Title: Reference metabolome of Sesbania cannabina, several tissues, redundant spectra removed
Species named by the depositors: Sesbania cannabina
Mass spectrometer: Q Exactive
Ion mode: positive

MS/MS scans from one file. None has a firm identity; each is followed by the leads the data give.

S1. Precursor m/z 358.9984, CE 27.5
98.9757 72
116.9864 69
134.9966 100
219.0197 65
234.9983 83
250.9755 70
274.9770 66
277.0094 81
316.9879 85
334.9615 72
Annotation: Likely inorganic or metal-containing ion.

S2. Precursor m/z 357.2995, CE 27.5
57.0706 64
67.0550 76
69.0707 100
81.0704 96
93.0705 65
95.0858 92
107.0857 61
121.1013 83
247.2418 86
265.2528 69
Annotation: A weak lead: MG 18:1, C21H40O4, [M+H]+.
Peak assignments: 57.0706 C4H9+; 67.0550 C5H7+; 69.0707 C5H9+; 81.0704 C6H9+; 93.0705 C7H9+; 95.0858 C7H11+; 107.0857 C8H11+; 121.1013 C9H13+; 247.2418 C18H31+ (C3H10O4 lost); 265.2528 C18H33O+ (C3H8O3 lost)

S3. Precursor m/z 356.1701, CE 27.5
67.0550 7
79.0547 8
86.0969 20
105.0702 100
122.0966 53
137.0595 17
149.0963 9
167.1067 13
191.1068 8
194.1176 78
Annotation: Tentative composition C17H26NO7+.
Peak assignments: 67.0550 C5H7+; 79.0547 C6H7+; 86.0969 C5H12N+; 105.0702 C8H9+; 122.0966 C8H12N+; 137.0595 C8H9O2+; 149.0963 C10H13O+; 167.1067 C10H15O2+ (C7H11NO5 lost); 191.1068 C12H15O2+ (C5H11NO5 lost); 194.1176 C11H16NO2+ (C6H10O5 lost)
